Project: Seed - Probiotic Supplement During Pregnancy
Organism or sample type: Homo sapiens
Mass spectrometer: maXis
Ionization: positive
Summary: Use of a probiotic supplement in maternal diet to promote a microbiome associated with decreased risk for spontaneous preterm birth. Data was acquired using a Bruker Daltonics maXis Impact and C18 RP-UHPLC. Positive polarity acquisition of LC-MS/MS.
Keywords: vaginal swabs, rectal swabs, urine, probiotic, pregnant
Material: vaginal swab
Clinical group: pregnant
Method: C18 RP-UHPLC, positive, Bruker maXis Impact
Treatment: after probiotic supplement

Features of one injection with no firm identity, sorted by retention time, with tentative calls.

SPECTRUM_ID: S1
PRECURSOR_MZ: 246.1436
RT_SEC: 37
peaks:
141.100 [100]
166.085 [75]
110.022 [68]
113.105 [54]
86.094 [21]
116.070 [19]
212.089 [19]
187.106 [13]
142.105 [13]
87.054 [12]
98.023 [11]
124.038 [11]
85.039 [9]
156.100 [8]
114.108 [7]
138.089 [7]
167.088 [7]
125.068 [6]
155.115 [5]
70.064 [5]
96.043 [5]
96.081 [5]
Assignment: Tentatively Asn-Leu, CC(C)CC(NC(=O)C(N)CC(N)=O)C(=O)O or a related isomer (C10H19N3O4, [M+H]+). Likely class: Carboxylic acids and derivatives.
Peaks: 70.064 C4H8N+ | 85.039 C3H5N2O+ | 86.094 C5H12N+ | 87.054 C3H7N2O+ | 96.043 C5H6NO+ | 96.081 C6H10N+ | 98.023 C4H4NO2+ | 110.022 C5H4NO2+ | 113.105 C6H13N2+ | 116.070 C5H10NO2+ | 124.038 C6H6NO2+ | 125.068 C6H9N2O+ | 138.089 C8H12NO+ | 141.100 C7H13N2O+ | 155.115 C8H15N2O+ | 156.100 C8H14NO2+ | 166.085 C9H12NO2+ | 187.106 C8H15N2O3+
Chance of each structure for C10H19N3O4 [M+H]+: Asn-Leu, CC(C)CC(NC(=O)C(N)CC(N)=O)C(=O)O: 0.64 | Asparaginyl-Isoleucine, CCC(C)C(NC(=O)C(N)CC(N)=O)C(=O)O: 0.04 | other: 0.32

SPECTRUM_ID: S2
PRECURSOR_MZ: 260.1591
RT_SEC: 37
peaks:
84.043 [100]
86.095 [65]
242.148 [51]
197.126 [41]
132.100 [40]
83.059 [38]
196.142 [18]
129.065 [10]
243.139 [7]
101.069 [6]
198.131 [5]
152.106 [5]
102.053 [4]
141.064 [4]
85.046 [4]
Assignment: Tentatively Gln-Leu, CC(C)CC(NC(=O)C(N)CCC(N)=O)C(=O)O or a related isomer (C11H21N3O4, [M+H]+). Likely class: Carboxylic acids and derivatives.
Peaks: 83.059 C4H7N2+ | 84.043 C4H6NO+ | 86.095 C5H12N+ | 101.069 C4H9N2O+ | 102.053 C4H8NO2+ | 129.065 C5H9N2O2+ | 132.100 C6H14NO2+ | 141.064 C6H9N2O2+ | 152.106 C9H14NO+ | 196.142 C10H18N3O+ | 197.126 C10H17N2O2+ | 242.148 C11H20N3O3+
Chance of each structure for C11H21N3O4 [M+H]+: Gln-Leu, CC(C)CC(NC(=O)C(N)CCC(N)=O)C(=O)O: 0.55 | Gln-Ile, CCC(C)C(NC(=O)C(N)CCC(N)=O)C(=O)O: 0.05 | other: 0.40

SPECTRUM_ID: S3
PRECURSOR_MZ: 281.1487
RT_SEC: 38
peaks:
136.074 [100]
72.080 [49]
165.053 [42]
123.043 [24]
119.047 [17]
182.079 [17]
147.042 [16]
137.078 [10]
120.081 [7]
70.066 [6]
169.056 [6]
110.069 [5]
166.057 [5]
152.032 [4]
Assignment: Ion C14H21N2O4+, likely [M+H]+ of C14H20N2O4; structure open. Likely class: Carboxylic acids and derivatives.
Peaks: 70.066 C4H8N+ | 72.080 C4H10N+ | 119.047 C8H7O+ | 120.081 C8H10N+ | 123.043 C7H7O2+ | 136.074 C8H10NO+ | 147.042 C9H7O2+ | 152.032 C7H6NO3+ | 165.053 C9H9O3+ | 182.079 C9H12NO3+
Chance of each structure for C14H20N2O4 [M+H]+: Val-Tyr, CC(C)C(N)C(=O)NC(Cc1ccc(O)cc1)C(=O)O: 0.30 | CCCC(N)C(=O)NC(Cc1ccc(O)cc1)C(=O)O: 0.04 | other: 0.66

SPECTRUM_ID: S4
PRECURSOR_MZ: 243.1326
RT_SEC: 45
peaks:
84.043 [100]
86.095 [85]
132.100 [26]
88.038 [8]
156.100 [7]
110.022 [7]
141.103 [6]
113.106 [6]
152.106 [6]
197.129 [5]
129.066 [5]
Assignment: Ion C11H19N2O4+, likely [M+H]+ of C11H18N2O4; structure open. Likely class: Carboxylic acids and derivatives.
Peaks: 84.043 C4H6NO+ | 86.095 C5H12N+ | 88.038 C3H6NO2+ | 110.022 C5H4NO2+ | 113.106 C6H13N2+ | 129.066 C5H9N2O2+ | 132.100 C6H14NO2+ | 152.106 C9H14NO+ | 156.100 C8H14NO2+
Chance of each structure for C11H18N2O4 [M+H]+: Pyroglutamylleucine, CC(C)CC(NC(=O)C1CCC(=O)N1)C(=O)O: 0.13 | other: 0.87

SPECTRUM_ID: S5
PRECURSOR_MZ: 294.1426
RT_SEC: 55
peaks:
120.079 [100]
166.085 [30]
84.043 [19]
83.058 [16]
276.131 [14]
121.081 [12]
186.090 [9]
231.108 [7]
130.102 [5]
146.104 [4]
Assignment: Likely Gln-Phe, NC(=O)CCC(N)C(=O)NC(Cc1ccccc1)C(=O)O or a close isomer (C14H19N3O4, [M+H]+). Likely class: Carboxylic acids and derivatives.
Peaks: 83.058 C4H7N2+ | 84.043 C4H6NO+ | 120.079 C8H10N+ | 166.085 C9H12NO2+ | 186.090 C12H12NO+ | 231.108 C13H15N2O2+ | 276.131 C14H18N3O3+
Chance of each structure for C14H19N3O4 [M+H]+: Gln-Phe, NC(=O)CCC(N)C(=O)NC(Cc1ccccc1)C(=O)O: 0.75 | other: 0.25

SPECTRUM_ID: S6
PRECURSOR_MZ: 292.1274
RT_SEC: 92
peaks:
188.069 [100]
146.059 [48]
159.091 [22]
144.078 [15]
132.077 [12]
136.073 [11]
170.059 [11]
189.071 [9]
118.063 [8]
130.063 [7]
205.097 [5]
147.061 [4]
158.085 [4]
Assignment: Tentatively NC(CO)C(=O)NC(Cc1c[nH]c2ccccc12)C(=O)O or a related isomer (C14H17N3O4, [M+H]+). Likely class: Carboxylic acids and derivatives.
Peaks: 118.063 C8H8N+ | 130.063 C9H8N+ | 132.077 C9H10N+ | 136.073 C8H10NO+ | 144.078 C10H10N+ | 146.059 C9H8NO+ | 159.091 C10H11N2+ | 170.059 C11H8NO+ | 188.069 C11H10NO2+ | 205.097 C11H13N2O2+
Chance of each structure for C14H17N3O4 [M+H]+: NC(CO)C(=O)NC(Cc1c[nH]c2ccccc12)C(=O)O: 0.68 | other: 0.32

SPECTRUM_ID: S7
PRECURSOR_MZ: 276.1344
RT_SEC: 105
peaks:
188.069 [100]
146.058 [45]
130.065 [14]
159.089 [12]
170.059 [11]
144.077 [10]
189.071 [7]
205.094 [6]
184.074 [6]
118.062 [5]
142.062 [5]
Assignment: Likely Alanyl-tryptophan, CC(N)C(=O)NC(Cc1c[nH]c2ccccc12)C(=O)O or a close isomer (C14H17N3O3, [M+H]+). Likely class: Carboxylic acids and derivatives.
Peaks: 118.062 C8H8N+ | 130.065 C9H8N+ | 142.062 C10H8N+ | 146.058 C9H8NO+ | 159.089 C10H11N2+ | 170.059 C11H8NO+ | 184.074 C12H10NO+ | 188.069 C11H10NO2+ | 205.094 C11H13N2O2+
Chance of each structure for C14H17N3O3 [M+H]+: Alanyl-tryptophan, CC(N)C(=O)NC(Cc1c[nH]c2ccccc12)C(=O)O: 0.71 | other: 0.29

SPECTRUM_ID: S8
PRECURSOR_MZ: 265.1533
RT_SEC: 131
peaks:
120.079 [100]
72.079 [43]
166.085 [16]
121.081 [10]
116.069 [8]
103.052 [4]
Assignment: Ion C14H21N2O3+, likely [M+H]+ of C14H20N2O3; structure open.
Peaks: 72.079 C4H10N+ | 103.052 C8H7+ | 116.069 C5H10NO2+ | 120.079 C8H10N+ | 166.085 C9H12NO2+
Chance of each structure for C14H20N2O3 [M+H]+: Valylphenylalanine, CC(C)C(N)C(=O)NC(Cc1ccccc1)C(=O)O: 0.10 | other: 0.90

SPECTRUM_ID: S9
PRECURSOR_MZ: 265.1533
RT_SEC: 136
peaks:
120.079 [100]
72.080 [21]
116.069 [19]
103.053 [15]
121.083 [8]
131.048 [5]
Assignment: Ion C14H21N2O3+, likely [M+H]+ of C14H20N2O3; structure open. Likely class: Carboxylic acids and derivatives.
Peaks: 72.080 C4H10N+ | 103.053 C8H7+ | 116.069 C5H10NO2+ | 120.079 C8H10N+ | 131.048 C9H7O+
Chance of each structure for C14H20N2O3 [M+H]+: Valylphenylalanine, CC(C)C(N)C(=O)NC(Cc1ccccc1)C(=O)O: 0.10 | other: 0.90

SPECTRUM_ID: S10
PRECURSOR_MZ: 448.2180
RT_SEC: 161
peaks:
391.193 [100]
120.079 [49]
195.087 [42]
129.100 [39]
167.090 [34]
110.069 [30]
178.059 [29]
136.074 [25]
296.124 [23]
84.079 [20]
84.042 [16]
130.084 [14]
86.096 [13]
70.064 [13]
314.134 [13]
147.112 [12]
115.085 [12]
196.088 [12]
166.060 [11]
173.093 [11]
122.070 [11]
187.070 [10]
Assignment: Fragments with one fitting formula: 115.085 C5H11N2O+, 86.096 C5H12N+, 84.079 C5H10N+, 70.064 C4H8N+. Commonly read as 84.079 (lysine or pipecolate immonium), though other structures fit. No confident formula. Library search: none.

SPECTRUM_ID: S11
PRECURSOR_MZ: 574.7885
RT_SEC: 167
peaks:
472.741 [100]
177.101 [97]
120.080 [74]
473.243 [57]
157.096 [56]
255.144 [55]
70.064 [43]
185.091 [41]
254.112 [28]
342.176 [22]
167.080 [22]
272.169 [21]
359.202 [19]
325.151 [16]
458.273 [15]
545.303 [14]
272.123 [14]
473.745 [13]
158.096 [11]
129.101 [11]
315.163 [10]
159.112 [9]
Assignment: Fragments with one fitting formula: 70.064 C4H8N+. Commonly read as 70.064 (proline immonium), though other structures fit. No confident formula. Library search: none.

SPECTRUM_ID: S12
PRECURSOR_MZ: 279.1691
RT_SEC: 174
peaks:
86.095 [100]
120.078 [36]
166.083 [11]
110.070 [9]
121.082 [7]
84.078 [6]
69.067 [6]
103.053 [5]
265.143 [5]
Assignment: Likely H-Ile-Phe, CCC(C)C(N)C(=O)NC(Cc1ccccc1)C(=O)O or a close isomer (C15H22N2O3, [M+H]+). Likely class: Carboxylic acids and derivatives.
Peaks: 69.067 C5H9+ | 84.078 C5H10N+ | 86.095 C5H12N+ | 103.053 C8H7+ | 120.078 C8H10N+ | 166.083 C9H12NO2+
Chance of each structure for C15H22N2O3 [M+H]+: H-Ile-Phe, CCC(C)C(N)C(=O)NC(Cc1ccccc1)C(=O)O: 0.35 | H-Leu-Phe-OH, CC(C)CC(N)C(=O)NC(Cc1ccccc1)C(=O)O: 0.22 | other: 0.43

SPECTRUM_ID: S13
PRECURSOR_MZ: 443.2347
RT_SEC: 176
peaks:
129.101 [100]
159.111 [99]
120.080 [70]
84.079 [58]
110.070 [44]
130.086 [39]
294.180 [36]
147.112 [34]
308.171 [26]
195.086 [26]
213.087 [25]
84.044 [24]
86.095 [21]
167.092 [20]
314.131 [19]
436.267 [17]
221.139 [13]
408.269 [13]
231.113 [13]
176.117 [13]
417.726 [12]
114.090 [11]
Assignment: Fragments with one fitting formula: 120.080 C8H10N+, 86.095 C5H12N+, 84.079 C5H10N+. Commonly read as 120.080 (phenylalanine immonium), 86.095 (leucine or isoleucine immonium), 84.079 (lysine or pipecolate immonium), though other structures fit. Formula candidates: C25H35N2O3S+ 0.13. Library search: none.

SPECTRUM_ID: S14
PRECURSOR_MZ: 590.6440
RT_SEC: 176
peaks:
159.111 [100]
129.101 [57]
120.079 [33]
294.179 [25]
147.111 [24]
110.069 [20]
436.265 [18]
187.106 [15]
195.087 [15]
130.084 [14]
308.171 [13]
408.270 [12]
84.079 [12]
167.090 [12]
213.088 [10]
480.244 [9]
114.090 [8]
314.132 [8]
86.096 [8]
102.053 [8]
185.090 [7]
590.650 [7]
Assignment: Fragments with one fitting formula: 102.053 C4H8NO2+, 86.096 C5H12N+, 84.079 C5H10N+. No confident formula. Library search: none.

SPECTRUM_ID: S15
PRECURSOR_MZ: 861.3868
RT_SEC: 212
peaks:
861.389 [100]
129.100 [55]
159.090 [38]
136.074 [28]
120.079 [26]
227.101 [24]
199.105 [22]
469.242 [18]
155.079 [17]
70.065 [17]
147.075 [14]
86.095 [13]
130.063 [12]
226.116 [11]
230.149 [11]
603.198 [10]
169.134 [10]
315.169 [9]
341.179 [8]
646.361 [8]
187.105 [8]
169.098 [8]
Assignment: Fragments with one fitting formula: 86.095 C5H12N+, 70.065 C4H8N+. Commonly read as 86.095 (leucine or isoleucine immonium), 70.065 (proline immonium), though other structures fit. No confident formula. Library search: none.

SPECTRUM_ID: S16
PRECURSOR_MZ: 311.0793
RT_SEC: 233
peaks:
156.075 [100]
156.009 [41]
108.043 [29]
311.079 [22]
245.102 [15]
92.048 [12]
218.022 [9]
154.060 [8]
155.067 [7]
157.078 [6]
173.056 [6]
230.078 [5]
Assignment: Likely Sulfadimethoxine, COc1cc(NS(=O)(=O)c2ccc(N)cc2)nc(OC)n1 (C12H14N4O4S, [M+H]+). Likely class: Benzene and substituted derivatives.
Peaks: 92.048 C6H6N+ (*c1ccc(N)cc1) | 108.043 C6H6NO+ | 154.060 C6H8N3O2+ (*Nc1cc(OC)nc(OC)n1) | 156.009 C6H6NO2S+ (*S(=O)(=O)c1ccc(N)cc1) | 156.075 C6H10N3O2+ (*Nc1cc(OC)nc(OC)n1) | 218.022 C6H8N3O4S+ (*S(=O)(=O)Nc1cc(OC)nc(OC)n1) | 245.102 C12H13N4O2+ | 311.079 precursor
Chance of each structure for C12H14N4O4S [M+H]+: Sulfadimethoxine, COc1cc(NS(=O)(=O)c2ccc(N)cc2)nc(OC)n1: 0.79 | sulphamoprine, COc1cc(OC)nc(NS(=O)(=O)c2ccc(N)cc2)n1: 0.09 | Sulfadoxine, COc1ncnc(NS(=O)(=O)c2ccc(N)cc2)c1OC: 0.05 | other: 0.07

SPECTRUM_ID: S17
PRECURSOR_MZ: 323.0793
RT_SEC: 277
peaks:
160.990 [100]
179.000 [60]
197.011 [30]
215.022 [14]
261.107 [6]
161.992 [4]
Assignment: Likely metal adduct ion.

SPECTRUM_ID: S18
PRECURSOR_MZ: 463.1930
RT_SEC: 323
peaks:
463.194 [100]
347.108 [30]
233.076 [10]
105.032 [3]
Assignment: Ion C22H32NaO9+, likely [M+Na]+ of C22H32O9; structure open. This scan alone may not settle the call.
Peaks: 105.032 C7H5O+ | 347.108 C16H20NaO7+ | 463.194 precursor

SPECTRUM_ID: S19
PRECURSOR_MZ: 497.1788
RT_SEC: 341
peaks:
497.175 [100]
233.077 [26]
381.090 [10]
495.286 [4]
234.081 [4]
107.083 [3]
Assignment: Ion C25H30NaO9+, likely [M+Na]+ of C25H30O9; structure open. Likely class: Benzene and substituted derivatives. This scan alone may not settle the call.
Peaks: 381.090 C19H18NaO7+ | 497.175 precursor

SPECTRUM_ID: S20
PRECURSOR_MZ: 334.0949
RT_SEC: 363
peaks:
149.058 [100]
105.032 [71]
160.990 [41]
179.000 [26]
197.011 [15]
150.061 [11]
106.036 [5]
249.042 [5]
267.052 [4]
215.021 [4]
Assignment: No confident formula. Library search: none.

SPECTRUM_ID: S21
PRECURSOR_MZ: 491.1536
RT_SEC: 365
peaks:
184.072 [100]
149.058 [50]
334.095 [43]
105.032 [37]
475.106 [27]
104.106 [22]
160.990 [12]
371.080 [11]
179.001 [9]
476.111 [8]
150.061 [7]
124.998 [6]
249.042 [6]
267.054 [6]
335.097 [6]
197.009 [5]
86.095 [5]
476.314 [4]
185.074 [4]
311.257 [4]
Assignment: Fragments with one fitting formula: 104.106 C5H14NO+, 86.095 C5H12N+. Commonly read as 104.106 (choline), though other structures fit. No confident formula. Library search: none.

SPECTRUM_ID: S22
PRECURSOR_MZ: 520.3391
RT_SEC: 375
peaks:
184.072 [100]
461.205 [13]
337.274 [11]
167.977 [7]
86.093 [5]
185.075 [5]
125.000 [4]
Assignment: Probably LPC 18:2, C26H50NO7P, as [M+H]+.
Peaks: 125.000 C2H6O4P+
